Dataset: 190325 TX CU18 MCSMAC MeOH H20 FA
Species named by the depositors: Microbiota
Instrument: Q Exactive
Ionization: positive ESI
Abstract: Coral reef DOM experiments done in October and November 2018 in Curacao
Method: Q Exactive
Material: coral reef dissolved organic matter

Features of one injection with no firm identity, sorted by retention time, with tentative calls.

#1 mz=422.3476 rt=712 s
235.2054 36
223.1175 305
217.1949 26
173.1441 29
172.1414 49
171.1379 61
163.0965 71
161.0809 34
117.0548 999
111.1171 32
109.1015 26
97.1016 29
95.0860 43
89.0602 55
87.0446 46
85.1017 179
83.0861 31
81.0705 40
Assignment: [M+NH4]+ of C22H44O6; a weak lead is methyl 2-[2-[2-(2-tridecoxyethoxy)ethoxy]ethoxy]acetate, CCCCCCCCCCCCCOCCOCCOCCOCC(=O)OC or something close to it.
Candidates for C22H44O6 [M+NH4]+, with the chance of each: methyl 2-[2-[2-(2-tridecoxyethoxy)ethoxy]ethoxy]acetate, CCCCCCCCCCCCCOCCOCCOCCOCC(=O)OC (59%); none of these (41%)

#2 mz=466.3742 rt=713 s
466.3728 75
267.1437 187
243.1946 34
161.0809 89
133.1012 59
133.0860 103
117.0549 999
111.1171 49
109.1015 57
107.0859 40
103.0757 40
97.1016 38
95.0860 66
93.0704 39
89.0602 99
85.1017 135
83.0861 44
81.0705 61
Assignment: [M+NH4]+ of C24H48O7; a weak lead is CCCCCCCCCCCCCOCCOCCOCCOCCOCC(=O)OC or something close to it.
Candidates for C24H48O7 [M+NH4]+, with the chance of each: CCCCCCCCCCCCCOCCOCCOCCOCCOCC(=O)OC (29%); none of these (71%)

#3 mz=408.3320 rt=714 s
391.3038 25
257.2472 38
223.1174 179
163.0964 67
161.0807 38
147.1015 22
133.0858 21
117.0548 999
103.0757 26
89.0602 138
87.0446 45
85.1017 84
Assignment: Likely methyl 2-[2-[2-(2-dodecoxyethoxy)ethoxy]ethoxy]acetate, CCCCCCCCCCCCOCCOCCOCCOCC(=O)OC or a close isomer (C21H42O6, [M+NH4]+).
Candidates for C21H42O6 [M+NH4]+, with the chance of each: methyl 2-[2-[2-(2-dodecoxyethoxy)ethoxy]ethoxy]acetate, CCCCCCCCCCCCOCCOCCOCCOCC(=O)OC (73%); none of these (27%)

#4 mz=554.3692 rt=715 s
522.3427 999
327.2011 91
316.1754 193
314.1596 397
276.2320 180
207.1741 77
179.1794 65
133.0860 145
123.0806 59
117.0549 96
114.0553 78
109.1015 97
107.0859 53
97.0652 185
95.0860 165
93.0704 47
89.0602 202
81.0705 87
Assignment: Ion C30H52NO8+, likely [M+H]+ of C30H51NO8; structure open.

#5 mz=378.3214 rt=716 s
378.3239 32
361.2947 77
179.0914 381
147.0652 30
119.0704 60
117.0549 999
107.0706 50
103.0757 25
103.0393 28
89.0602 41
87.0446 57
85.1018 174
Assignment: [M+NH4]+ of C20H40O5; a weak lead is methyl 2-[2-(2-tridecoxyethoxy)ethoxy]acetate, CCCCCCCCCCCCCOCCOCCOCC(=O)OC or something close to it.
Candidates for C20H40O5 [M+NH4]+, with the chance of each: methyl 2-[2-(2-tridecoxyethoxy)ethoxy]acetate, CCCCCCCCCCCCCOCCOCCOCC(=O)OC (54%); none of these (46%)

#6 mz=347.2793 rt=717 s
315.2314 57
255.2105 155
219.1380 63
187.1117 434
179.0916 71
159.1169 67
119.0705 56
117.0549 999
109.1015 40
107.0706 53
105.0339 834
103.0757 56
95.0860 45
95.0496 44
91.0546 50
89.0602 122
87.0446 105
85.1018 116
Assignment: Tentative composition C19H39O5+.

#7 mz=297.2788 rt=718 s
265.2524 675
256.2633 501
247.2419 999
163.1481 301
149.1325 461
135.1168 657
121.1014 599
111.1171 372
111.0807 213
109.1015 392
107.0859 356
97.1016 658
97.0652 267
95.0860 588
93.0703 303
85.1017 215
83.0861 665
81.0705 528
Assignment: Mass differences fit CH4O to 265.2524. Ion C19H37O2+, likely [M+H]+ of C19H36O2; structure open.

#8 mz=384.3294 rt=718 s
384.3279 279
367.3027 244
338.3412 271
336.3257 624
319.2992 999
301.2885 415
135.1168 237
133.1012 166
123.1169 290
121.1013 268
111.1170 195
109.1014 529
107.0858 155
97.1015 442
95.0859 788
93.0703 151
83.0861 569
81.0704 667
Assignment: Mass differences fit NH3 to 367.3027. Ion C23H46NOS+, likely [M+H]+ of C23H45NOS; structure open.
